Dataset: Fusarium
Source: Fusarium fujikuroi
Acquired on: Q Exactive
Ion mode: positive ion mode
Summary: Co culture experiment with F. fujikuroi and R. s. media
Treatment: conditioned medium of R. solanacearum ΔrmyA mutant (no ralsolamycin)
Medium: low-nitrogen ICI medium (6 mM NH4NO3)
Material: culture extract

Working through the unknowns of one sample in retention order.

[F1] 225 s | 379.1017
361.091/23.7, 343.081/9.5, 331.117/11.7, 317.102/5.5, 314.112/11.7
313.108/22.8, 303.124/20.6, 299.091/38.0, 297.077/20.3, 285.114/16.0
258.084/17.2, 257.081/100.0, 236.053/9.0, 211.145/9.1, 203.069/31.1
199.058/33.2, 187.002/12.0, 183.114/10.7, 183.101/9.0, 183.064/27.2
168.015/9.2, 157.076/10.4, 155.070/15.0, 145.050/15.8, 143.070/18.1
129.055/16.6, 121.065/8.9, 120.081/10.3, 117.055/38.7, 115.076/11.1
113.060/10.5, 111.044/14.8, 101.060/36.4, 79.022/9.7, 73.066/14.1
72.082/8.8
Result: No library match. No formula scored well. Low-mass fragments fit 157.076 C10H9N2+, 129.055 C6H9O3+, 121.065 C8H9O+, 120.081 C8H10N+, 117.055 C5H9O3+, 115.076 C6H11O2+, 113.060 C6H9O2+, 101.060 C5H9O2+, 73.066 C4H9O+, 72.082 C4H10N+.

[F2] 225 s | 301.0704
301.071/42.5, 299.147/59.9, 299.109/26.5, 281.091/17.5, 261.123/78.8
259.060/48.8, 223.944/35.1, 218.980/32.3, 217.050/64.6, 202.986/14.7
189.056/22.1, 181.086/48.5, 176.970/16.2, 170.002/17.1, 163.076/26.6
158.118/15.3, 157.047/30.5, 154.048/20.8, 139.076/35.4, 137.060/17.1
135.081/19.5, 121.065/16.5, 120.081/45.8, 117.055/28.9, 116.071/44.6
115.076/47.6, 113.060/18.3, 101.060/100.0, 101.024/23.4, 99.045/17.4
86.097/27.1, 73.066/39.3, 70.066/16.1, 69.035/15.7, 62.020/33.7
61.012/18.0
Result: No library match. No formula scored well. Losses from the precursor: C2H2O to 259.060. Low-mass fragments fit 135.081 C9H11O+, 121.065 C8H9O+, 120.081 C8H10N+, 117.055 C5H9O3+, 116.071 C5H10NO2+, 115.076 C6H11O2+, 113.060 C6H9O2+, 101.060 C5H9O2+, 101.024 C4H5O3+, 99.045 C5H7O2+, 86.097 C5H12N+, 73.066 C4H9O+, 70.066 C4H8N+, 69.035 C4H5O+.

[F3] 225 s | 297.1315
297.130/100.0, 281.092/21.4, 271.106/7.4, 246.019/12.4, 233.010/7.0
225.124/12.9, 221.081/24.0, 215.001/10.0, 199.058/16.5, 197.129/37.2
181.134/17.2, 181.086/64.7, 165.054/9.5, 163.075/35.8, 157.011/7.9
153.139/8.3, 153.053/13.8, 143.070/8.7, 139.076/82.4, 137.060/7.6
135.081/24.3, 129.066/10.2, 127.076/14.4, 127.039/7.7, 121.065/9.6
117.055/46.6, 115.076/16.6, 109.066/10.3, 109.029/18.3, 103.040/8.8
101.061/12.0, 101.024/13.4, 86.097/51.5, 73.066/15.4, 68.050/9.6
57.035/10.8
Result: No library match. No formula scored well. Low-mass fragments fit 135.081 C9H11O+, 129.066 C5H9N2O2+, 127.076 C7H11O2+, 127.039 C6H7O3+, 121.065 C8H9O+, 117.055 C5H9O3+, 115.076 C6H11O2+, 109.066 C7H9O+, 103.040 C4H7O3+, 101.061 C5H9O2+, 101.024 C4H5O3+, 86.097 C5H12N+, 73.066 C4H9O+, 68.050 C4H6N+.

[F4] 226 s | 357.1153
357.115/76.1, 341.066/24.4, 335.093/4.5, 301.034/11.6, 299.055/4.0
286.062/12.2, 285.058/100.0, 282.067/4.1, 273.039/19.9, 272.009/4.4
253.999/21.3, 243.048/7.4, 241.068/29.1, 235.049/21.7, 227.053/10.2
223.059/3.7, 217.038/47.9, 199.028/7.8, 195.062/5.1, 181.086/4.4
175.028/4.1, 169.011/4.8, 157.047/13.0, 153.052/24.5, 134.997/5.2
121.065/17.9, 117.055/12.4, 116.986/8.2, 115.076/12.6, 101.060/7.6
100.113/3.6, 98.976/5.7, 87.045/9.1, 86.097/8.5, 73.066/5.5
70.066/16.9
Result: Reads as metal adduct ion. Confidence 0.54.

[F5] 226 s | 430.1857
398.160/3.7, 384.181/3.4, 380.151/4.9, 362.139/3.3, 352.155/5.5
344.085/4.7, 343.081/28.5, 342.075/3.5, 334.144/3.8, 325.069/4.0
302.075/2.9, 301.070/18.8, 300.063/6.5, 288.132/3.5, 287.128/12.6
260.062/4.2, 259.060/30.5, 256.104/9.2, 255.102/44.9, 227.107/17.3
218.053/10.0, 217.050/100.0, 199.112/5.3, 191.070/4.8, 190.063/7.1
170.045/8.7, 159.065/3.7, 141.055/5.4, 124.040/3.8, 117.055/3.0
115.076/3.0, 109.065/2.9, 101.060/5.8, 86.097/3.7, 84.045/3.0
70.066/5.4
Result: Tentative composition C23H28NO7+. A better scan would help confirm this. Confidence 0.75.
Peaks: m/z 70.066 C4H8N+; m/z 101.060 C5H9O2+; m/z 141.055 C7H9O3+; m/z 170.045 C7H8NO4+; m/z 191.070 C11H11O3+; m/z 199.112 C14H15O+; m/z 217.050 C12H9O4+; m/z 227.107 C15H15O2+; m/z 255.102 C16H15O3+; m/z 259.060 C14H11O5+; m/z 287.128 C17H19O4+; m/z 343.081 C18H15O7+ (C5H13N lost); m/z 352.155 C21H22NO4+ (C2H6O3 lost); m/z 380.151 C22H22NO5+ (CH6O2 lost)

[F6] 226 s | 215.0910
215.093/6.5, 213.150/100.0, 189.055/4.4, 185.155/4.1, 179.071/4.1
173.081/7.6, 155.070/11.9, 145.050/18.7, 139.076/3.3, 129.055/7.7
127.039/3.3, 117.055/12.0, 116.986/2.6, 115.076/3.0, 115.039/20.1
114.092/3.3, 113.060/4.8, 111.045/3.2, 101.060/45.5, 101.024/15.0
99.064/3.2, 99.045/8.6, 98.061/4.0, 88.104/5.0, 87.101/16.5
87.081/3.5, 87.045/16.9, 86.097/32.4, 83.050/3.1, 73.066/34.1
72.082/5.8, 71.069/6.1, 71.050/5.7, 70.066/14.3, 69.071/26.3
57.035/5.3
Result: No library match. No formula scored well. Losses from the precursor: C2H4O2 to 155.070. Low-mass fragments fit 129.055 C6H9O3+, 117.055 C5H9O3+, 115.039 C5H7O3+, 101.060 C5H9O2+, 101.024 C4H5O3+, 99.045 C5H7O2+, 87.045 C4H7O2+, 73.066 C4H9O+, 72.082 C4H10N+, 70.066 C4H8N+, 69.071 C5H9+.

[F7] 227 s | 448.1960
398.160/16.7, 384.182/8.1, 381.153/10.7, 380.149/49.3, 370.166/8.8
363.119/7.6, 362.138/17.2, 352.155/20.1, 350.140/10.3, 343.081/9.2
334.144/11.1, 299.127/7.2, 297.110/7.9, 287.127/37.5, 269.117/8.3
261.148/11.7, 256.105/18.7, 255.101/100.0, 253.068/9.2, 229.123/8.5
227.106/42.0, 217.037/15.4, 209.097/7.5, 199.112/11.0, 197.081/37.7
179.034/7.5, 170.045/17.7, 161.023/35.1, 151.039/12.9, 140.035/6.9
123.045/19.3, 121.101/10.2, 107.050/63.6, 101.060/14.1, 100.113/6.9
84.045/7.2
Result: Likely formula C23H29NO8 ([M+H]+, ion C23H30NO8+). A better scan would help confirm this. Confidence 0.76.
Peaks: m/z 84.045 C4H6NO+; m/z 100.113 C6H14N+; m/z 101.060 C5H9O2+; m/z 107.050 C7H7O+; m/z 121.101 C9H13+; m/z 123.045 C7H7O2+; m/z 140.035 C6H6NO3+; m/z 151.039 C8H7O3+; m/z 161.023 C9H5O3+; m/z 170.045 C7H8NO4+; m/z 179.034 C9H7O4+; m/z 197.081 C10H13O4+; m/z 199.112 C14H15O+; m/z 209.097 C15H13O+; m/z 217.037 C11H7NO4+•; m/z 229.123 C15H17O2+; m/z 255.101 C16H15O3+; m/z 261.148 C16H21O3+; m/z 269.117 C17H17O3+; m/z 334.144 C21H20NO3+; m/z 350.140 C21H20NO4+ (C2H10O4 lost); m/z 352.155 C21H22NO4+ (C2H8O4 lost); m/z 362.138 C19H22O7+•; m/z 370.166 C21H24NO5+ (C2H6O3 lost); m/z 380.149 C22H22NO5+ (CH8O3 lost); m/z 384.182 C22H26NO5+ (CH2O2 + H2O lost); m/z 398.160 C22H24NO6+ (CH6O2 lost)

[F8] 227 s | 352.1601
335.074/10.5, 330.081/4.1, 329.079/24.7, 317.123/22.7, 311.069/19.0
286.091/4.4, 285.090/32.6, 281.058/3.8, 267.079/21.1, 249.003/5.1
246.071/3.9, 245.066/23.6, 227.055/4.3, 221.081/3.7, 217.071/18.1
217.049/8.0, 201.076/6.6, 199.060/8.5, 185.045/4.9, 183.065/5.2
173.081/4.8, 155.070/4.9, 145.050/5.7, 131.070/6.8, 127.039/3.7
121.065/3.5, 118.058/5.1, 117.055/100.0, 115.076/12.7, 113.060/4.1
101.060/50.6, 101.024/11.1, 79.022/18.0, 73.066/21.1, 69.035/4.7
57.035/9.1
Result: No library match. No formula scored well. Losses from the precursor: H2O + NH3 to 317.123. Low-mass fragments fit 117.055 C5H9O3+, 115.076 C6H11O2+, 101.060 C5H9O2+, 101.024 C4H5O3+, 73.066 C4H9O+.

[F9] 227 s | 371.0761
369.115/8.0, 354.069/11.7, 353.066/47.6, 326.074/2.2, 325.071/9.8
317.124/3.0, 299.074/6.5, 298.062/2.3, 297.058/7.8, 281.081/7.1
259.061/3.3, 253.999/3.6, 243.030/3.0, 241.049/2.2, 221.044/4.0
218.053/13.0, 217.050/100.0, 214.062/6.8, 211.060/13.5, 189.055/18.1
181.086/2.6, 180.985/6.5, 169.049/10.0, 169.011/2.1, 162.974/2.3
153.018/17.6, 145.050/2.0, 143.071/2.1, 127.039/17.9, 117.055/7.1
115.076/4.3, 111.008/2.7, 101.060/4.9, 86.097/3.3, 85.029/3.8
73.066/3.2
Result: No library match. No formula scored well. Low-mass fragments fit 127.039 C6H7O3+, 117.055 C5H9O3+.

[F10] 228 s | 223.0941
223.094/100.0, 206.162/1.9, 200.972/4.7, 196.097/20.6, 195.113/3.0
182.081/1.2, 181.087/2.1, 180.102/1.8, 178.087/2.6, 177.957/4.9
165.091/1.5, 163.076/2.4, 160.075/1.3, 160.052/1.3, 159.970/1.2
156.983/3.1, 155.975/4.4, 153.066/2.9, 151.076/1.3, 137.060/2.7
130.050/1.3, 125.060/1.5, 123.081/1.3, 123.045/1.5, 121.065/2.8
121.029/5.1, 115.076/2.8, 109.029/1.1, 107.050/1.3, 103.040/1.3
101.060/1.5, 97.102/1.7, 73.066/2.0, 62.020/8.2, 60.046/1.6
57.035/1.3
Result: Composition C10H16NaO4+; not identified further. Another ion of the same compound would help confirm this.

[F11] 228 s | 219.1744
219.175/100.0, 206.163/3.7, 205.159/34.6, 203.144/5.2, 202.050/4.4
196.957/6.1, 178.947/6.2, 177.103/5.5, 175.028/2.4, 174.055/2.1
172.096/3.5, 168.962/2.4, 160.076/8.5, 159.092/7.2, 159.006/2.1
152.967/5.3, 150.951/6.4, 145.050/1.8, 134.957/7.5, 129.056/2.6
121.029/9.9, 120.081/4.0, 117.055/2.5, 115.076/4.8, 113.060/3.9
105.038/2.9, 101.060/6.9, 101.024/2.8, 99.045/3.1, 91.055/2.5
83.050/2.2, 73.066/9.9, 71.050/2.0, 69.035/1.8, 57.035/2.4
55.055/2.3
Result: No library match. Tentative formulas, best first: C15H23O+ (22% of fragment height). Low-mass fragments fit 91.055 C7H7+, 83.050 C5H7O+, 73.066 C4H9O+, 71.050 C4H7O+.

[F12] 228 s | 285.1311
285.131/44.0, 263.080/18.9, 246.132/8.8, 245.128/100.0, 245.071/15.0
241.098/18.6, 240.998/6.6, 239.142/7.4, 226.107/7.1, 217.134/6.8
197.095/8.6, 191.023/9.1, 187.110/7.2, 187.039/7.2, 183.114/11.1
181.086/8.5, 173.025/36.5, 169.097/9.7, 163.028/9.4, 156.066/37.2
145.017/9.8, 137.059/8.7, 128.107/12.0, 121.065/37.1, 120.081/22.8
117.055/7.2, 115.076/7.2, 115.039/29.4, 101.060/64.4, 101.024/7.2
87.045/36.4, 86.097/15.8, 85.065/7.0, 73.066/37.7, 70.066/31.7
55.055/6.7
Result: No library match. No formula scored well. Low-mass fragments fit 128.107 C7H14NO+, 121.065 C8H9O+, 120.081 C8H10N+, 117.055 C5H9O3+, 115.076 C6H11O2+, 115.039 C5H7O3+, 101.060 C5H9O2+, 101.024 C4H5O3+, 87.045 C4H7O2+, 86.097 C5H12N+, 85.065 C5H9O+, 73.066 C4H9O+.

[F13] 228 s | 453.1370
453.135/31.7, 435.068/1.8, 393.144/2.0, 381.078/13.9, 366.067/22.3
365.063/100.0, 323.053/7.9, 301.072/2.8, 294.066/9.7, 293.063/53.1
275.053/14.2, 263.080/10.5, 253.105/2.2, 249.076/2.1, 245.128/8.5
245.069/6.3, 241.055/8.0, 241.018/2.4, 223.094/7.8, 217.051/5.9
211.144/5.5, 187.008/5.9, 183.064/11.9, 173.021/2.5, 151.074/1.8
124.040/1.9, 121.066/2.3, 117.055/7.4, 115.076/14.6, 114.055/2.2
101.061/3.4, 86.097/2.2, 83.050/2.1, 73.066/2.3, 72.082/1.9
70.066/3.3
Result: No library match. No formula scored well. Low-mass fragments fit 117.055 C5H9O3+, 115.076 C6H11O2+.

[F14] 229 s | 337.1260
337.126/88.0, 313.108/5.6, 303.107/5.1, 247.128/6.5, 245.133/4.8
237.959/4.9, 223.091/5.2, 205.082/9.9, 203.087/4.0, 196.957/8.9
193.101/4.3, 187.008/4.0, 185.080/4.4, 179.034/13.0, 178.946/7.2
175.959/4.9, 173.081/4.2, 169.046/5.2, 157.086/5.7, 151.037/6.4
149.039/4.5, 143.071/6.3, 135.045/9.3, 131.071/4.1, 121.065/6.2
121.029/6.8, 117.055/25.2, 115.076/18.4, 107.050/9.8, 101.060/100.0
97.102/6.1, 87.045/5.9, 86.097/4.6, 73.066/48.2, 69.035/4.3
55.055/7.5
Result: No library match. Tentative formulas, best first: C15H22NaO7+ (73% of fragment height). Low-mass fragments fit 143.071 C7H11O3+, 121.065 C8H9O+, 117.055 C5H9O3+, 115.076 C6H11O2+, 107.050 C7H7O+, 101.060 C5H9O2+, 97.102 C7H13+, 87.045 C4H7O2+, 73.066 C4H9O+.

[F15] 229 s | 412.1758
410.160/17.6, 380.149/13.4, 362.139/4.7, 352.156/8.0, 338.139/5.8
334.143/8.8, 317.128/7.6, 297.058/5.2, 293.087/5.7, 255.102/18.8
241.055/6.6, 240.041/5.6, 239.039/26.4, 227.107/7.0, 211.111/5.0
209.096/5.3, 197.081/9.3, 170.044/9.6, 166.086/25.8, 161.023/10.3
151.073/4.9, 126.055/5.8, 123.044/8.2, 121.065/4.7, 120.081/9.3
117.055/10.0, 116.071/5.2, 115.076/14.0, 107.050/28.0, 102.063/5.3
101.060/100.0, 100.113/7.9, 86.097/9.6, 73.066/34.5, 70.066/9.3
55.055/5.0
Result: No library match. Tentative formulas, best first: C23H26NO6+ (86% of fragment height). Top candidate: [M+H]+ of C23H25NO6. If C23H26NO6+: fragments: 380.149 C22H22NO5+, 362.139 C22H20NO4+, 352.156 C21H22NO4+, 338.139 C20H20NO4+, 255.102 C16H15O3+, 227.107 C15H15O2+, 170.044 C7H8NO4+, 166.086 C9H12NO2+, 161.023 C9H5O3+, 126.055 C6H8NO2+, 123.044 C7H7O2+, 121.065 C8H9O+, 120.081 C8H10N+, 117.055 C5H9O3+, 116.071 C5H10NO2+, 115.076 C6H11O2+, 107.050 C7H7O+, 101.060 C5H9O2+, 100.113 C6H14N+, 86.097 C5H12N+, 73.066 C4H9O+, 70.066 C4H8N+, 55.055 C4H7+.

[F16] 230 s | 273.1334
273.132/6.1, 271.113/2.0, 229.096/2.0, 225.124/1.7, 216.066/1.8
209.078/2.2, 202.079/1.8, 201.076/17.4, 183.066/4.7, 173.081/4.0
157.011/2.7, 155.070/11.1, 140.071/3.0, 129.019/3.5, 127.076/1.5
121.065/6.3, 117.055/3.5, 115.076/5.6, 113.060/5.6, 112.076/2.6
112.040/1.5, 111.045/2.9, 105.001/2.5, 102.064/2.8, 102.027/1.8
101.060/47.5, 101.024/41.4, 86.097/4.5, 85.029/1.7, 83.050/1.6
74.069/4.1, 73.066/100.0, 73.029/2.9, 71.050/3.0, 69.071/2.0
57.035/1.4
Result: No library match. Tentative formulas, best first: C13H21O6+ (85% of fragment height). Top candidate: [M+H]+ of C13H20O6. If C13H21O6+: peaks explained: 201.076 C9H13O5+, 183.066 C9H11O4+, 155.070 C8H11O3+, 121.065 C8H9O+, 115.076 C6H11O2+, 113.060 C6H9O2+, 101.060 C5H9O2+, 101.024 C4H5O3+, 73.066 C4H9O+.
